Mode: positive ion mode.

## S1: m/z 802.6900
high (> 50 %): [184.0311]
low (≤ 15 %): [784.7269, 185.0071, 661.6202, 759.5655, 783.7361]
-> Best ion formula, uncertain: C50H92NO6+. A better scan would help confirm this. RT = 56.1 min

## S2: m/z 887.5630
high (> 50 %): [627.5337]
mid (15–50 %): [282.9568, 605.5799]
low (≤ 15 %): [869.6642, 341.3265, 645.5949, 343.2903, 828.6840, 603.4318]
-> Likely formula C47H83O13P ([M+H]+, ion C47H84O13P+). Estimated probability 0.82. RT = 56.1 min.
Peak assignments: 627.5337 = C41H71O4+

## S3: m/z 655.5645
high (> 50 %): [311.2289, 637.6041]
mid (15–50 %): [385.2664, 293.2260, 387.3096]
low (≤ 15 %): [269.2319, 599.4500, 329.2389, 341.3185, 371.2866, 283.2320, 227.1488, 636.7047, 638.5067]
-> Best ion formula, uncertain: C43H75O4+. A better scan would help confirm this. Some main peaks are unassigned, so the spectrum may be mixed. RT = 56.3 min

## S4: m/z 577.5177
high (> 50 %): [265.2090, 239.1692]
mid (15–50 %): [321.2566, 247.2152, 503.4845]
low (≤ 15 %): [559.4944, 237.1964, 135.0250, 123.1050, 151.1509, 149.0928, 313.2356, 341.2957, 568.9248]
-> The ion is C37H69O4+. A better scan would help confirm this. Some main peaks are unassigned, so the spectrum may be mixed. RT = 56.3 min

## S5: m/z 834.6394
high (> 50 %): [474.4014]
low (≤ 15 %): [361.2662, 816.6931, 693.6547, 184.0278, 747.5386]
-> Best ion formula, uncertain: C49H89NO7P+. A better scan would help confirm this. RT = 56.4 min

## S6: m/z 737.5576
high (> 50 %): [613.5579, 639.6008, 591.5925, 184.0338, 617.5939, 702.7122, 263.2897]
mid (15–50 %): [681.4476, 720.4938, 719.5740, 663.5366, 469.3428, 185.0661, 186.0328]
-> Best ion formula, uncertain: C42H78N2O6P+. A better scan would help confirm this. RT = 56.5 min

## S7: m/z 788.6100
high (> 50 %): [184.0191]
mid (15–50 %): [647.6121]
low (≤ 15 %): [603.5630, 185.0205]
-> Best ion formula, uncertain: C44H87NO8P+. A better scan would help confirm this. Some main peaks are unassigned, so the spectrum may be mixed. RT = 56.5 min

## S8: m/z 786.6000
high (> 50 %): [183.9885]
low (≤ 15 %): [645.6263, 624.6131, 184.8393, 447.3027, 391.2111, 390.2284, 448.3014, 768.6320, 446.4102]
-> Best ion formula, uncertain: C44H85NO8P+. A better scan would help confirm this. RT = 56.5 min

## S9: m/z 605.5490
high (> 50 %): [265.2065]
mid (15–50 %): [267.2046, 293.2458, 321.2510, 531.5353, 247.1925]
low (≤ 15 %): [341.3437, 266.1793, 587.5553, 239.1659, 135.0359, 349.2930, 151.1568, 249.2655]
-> The ion is C39H73O4+. A better scan would help confirm this. RT = 56.6 min

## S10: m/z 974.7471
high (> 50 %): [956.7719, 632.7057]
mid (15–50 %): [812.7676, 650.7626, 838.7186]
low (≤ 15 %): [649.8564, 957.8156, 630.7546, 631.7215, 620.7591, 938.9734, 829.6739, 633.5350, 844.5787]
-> Best ion formula, uncertain: C54H104NO13+. A better scan would help confirm this. RT = 56.7 min

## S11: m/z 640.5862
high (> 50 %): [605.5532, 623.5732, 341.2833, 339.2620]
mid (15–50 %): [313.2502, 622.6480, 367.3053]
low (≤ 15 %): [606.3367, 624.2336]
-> Best ion formula, uncertain: C39H78NO5+. Class: Glycerolipids. Estimated probability 0.79. RT = 56.7 min.
Peak assignments: 313.2502 = C22H33O+; 341.2833 = C24H37O+; 605.5532 = C39H73O4+

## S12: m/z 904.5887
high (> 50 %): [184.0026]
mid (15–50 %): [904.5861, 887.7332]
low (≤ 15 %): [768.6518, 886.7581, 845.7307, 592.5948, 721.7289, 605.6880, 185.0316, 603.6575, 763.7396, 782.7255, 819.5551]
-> Best ion formula, uncertain: C47H87NO13P+. Estimated probability 0.63. RT = 56.8 min

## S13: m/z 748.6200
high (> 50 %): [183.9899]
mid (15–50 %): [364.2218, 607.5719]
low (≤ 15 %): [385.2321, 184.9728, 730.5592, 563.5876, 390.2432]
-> Best ion formula, uncertain: C42H87NO7P+. A better scan would help confirm this. Some main peaks are unassigned, so the spectrum may be mixed. RT = 56.8 min

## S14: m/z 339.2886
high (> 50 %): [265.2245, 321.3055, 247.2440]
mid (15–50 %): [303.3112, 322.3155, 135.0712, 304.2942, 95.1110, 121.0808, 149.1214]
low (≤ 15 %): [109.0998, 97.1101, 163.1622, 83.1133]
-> Best ion formula, uncertain: C21H39O3+. Some main peaks are unassigned, so the spectrum may be mixed. RT = 56.9 min

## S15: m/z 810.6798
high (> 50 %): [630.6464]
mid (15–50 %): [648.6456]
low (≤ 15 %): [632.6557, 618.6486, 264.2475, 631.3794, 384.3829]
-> Best ion formula, uncertain: C48H92NO8+. A better scan would help confirm this. RT = 57.0 min

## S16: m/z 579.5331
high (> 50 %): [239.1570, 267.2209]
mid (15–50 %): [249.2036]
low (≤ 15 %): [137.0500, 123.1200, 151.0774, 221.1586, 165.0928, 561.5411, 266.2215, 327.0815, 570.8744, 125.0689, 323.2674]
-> The ion is C37H71O4+. A better scan would help confirm this. RT = 57.1 min

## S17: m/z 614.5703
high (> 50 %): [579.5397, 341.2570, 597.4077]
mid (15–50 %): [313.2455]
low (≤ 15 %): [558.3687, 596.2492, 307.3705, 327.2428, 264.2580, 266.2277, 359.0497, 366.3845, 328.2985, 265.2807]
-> Best ion formula, uncertain: C37H76NO5+. RT = 57.1 min

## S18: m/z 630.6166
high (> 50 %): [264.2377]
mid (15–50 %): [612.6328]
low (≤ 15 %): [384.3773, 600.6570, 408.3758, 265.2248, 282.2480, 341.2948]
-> Best ion formula, uncertain: C42H80NO2+. A better scan would help confirm this. Some main peaks are unassigned, so the spectrum may be mixed. RT = 57.2 min

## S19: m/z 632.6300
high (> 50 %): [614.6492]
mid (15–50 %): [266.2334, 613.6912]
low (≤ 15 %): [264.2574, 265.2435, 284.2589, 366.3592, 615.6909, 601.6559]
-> Best ion formula, uncertain: C42H82NO2+. A better scan would help confirm this. Some main peaks are unassigned, so the spectrum may be mixed. RT = 57.3 min

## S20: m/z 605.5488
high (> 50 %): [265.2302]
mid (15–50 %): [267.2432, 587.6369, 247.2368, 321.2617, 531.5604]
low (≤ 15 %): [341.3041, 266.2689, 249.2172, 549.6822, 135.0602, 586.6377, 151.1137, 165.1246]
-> Best ion formula, uncertain: C39H73O4+. Some main peaks are unassigned, so the spectrum may be mixed. RT = 57.6 min

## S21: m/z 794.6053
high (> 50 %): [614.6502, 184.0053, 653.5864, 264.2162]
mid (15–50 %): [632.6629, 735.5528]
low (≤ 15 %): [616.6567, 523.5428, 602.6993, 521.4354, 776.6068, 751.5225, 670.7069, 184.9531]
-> Best ion formula, uncertain: C46H85NO7P+. A better scan would help confirm this. Some main peaks are unassigned, so the spectrum may be mixed. RT = 57.7 min

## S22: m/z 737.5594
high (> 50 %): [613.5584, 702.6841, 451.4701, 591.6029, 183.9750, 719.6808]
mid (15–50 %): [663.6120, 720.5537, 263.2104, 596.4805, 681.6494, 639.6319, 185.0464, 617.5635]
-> Best ion formula, uncertain: C42H78N2O6P+. A better scan would help confirm this. RT = 57.7 min

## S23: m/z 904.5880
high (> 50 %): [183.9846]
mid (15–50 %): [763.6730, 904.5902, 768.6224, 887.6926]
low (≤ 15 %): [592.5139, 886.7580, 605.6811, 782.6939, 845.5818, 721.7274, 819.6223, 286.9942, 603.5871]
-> A weak lead: PI 38:4, C47H83O13P, [M+NH4]+. Estimated probability 0.60. RT = 57.8 min.
Peak assignments: 592.5139 = C33H70NO7+; 904.5902 = C47H87NO13P+ (precursor)

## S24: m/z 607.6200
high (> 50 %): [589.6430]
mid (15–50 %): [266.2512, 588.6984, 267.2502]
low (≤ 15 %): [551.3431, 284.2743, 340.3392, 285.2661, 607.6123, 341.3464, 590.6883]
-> Best ion formula, uncertain: C40H80NO2+. The selected precursor is its M+1 isotope peak. RT = 57.8 min

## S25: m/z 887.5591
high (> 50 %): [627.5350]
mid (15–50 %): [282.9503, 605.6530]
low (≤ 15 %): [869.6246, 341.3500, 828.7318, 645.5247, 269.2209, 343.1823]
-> Likely formula C47H83O13P ([M+H]+, ion C47H84O13P+). Estimated probability 0.74. RT = 57.9 min.
Peak assignments: 627.5350 = C41H71O4+

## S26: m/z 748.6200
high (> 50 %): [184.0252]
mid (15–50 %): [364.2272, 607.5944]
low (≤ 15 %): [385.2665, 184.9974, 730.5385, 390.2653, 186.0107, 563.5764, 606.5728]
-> Best ion formula, uncertain: C42H87NO7P+. A better scan would help confirm this. RT = 58.0 min

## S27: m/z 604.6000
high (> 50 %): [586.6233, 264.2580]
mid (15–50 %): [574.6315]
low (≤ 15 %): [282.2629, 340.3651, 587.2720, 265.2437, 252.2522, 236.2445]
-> Best ion formula, uncertain: C40H78NO2+. A better scan would help confirm this. Some main peaks are unassigned, so the spectrum may be mixed. RT = 58.0 min

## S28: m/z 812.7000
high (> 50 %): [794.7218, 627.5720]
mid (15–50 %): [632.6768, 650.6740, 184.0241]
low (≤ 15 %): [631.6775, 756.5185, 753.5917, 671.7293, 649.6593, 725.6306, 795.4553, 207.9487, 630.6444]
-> Best ion formula, uncertain: C48H94NO8+. RT = 58.1 min

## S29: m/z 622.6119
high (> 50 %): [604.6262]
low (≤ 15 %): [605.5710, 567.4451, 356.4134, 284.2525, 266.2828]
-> The ion is C40H80NO3+. A better scan would help confirm this. Some main peaks are unassigned, so the spectrum may be mixed. RT = 58.2 min

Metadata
Species: Homo sapiens
Acquired on: LTQ Orbitrap Velos
Preparation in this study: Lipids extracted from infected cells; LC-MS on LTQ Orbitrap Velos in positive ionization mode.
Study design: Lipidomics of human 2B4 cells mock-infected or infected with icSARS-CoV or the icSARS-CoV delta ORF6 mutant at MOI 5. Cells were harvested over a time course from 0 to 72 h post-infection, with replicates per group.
Run details: dose: MOI 5; method: lipidomics, positive ionization, LTQ Orbitrap Velos; strain: 2B4; material: cells; treatment: icSARS-CoV infection; time: 12 h post-infection
Dataset: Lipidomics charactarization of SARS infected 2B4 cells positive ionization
